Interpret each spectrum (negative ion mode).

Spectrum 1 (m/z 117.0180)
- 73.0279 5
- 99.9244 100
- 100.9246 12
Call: Reads as inorganic or metal-containing ion. A better scan would help confirm this. The spectrum may be mixed. RT = 1049 s CE 21.5.

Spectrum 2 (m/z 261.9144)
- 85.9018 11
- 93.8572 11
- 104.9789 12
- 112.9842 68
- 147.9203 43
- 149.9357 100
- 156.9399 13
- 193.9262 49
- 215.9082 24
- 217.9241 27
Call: Reads as inorganic or metal-containing ion. RT = 1049 s CE 21.5.

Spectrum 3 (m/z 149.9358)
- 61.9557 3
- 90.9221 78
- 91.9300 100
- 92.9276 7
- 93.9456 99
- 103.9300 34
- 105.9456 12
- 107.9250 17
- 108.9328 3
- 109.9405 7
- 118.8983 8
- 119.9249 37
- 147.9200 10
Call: Reads as inorganic or metal-containing ion. RT = 1049 s CE 21.5.

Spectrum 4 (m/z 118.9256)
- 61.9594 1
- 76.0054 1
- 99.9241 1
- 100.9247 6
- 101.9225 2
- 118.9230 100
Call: Reads as inorganic or metal-containing ion. RT = 1050 s CE 21.5.

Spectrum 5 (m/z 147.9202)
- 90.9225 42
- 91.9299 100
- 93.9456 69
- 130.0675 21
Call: Reads as inorganic or metal-containing ion. A better scan would help confirm this. RT = 1050 s CE 21.5.

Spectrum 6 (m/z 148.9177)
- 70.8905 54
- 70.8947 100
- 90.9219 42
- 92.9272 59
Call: Reads as inorganic or metal-containing ion. A better scan would help confirm this. RT = 1050 s CE 21.5.

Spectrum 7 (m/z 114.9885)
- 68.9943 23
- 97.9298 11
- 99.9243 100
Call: Reads as inorganic or metal-containing ion. A better scan would help confirm this. The spectrum may be mixed. RT = 1050 s CE 21.5.

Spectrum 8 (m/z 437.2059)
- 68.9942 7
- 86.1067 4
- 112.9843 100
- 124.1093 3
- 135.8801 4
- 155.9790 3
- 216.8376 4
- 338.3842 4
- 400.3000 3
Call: Tentative composition C23H30N2NaO5-. This ion alone may not settle the call. RT = 1050 s CE 21.5.

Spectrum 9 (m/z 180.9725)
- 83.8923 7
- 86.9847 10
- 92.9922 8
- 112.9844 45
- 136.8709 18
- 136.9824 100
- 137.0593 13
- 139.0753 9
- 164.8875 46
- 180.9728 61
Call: Reads as inorganic or metal-containing ion. The spectrum may be mixed. RT = 1050 s CE 21.5.

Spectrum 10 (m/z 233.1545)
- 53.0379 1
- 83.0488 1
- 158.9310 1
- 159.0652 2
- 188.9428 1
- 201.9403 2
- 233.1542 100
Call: Reads as inorganic or metal-containing ion. A better scan would help confirm this. RT = 1051 s CE 21.5.

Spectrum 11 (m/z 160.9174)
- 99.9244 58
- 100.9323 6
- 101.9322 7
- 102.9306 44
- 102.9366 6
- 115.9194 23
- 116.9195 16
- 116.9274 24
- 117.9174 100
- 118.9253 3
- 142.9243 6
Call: Reads as inorganic or metal-containing ion. The spectrum may be mixed. RT = 1051 s CE 21.5.

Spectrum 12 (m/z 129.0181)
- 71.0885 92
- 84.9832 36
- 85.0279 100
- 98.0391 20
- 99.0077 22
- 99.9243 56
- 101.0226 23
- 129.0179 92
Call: Reads as inorganic or metal-containing ion. A better scan would help confirm this. The spectrum may be mixed. RT = 1052 s CE 21.5.

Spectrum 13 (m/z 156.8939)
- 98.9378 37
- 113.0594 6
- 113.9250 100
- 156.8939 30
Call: Reads as inorganic or metal-containing ion. The spectrum may be mixed. RT = 1052 s CE 21.5.

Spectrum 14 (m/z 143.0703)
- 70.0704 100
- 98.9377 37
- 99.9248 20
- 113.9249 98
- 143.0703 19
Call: Reads as inorganic or metal-containing ion. A better scan would help confirm this. The spectrum may be mixed. RT = 1052 s CE 21.5.

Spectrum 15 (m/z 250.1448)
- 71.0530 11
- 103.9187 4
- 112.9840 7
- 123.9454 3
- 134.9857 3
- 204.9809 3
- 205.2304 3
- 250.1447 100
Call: Reads as inorganic or metal-containing ion. A better scan would help confirm this. RT = 1052 s CE 21.5.

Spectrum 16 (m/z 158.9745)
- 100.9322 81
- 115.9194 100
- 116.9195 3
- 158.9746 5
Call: Reads as inorganic or metal-containing ion. RT = 1052 s CE 21.5.

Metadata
Source: Solanum lycopersicum
Acquired on: Thermo Q Exactive Plus Orbitrap
This injection: treatment: hypoxia (48 h waterlogging); extract: isopropanol/chloroform/methanol lipid extraction; material: roots; strain: Moneymaker; method: C30 reversed phase, negative mode; chromatography: Reversed phase; Thermo Accucore C30 (150 x 2.1mm,2.6um)
Data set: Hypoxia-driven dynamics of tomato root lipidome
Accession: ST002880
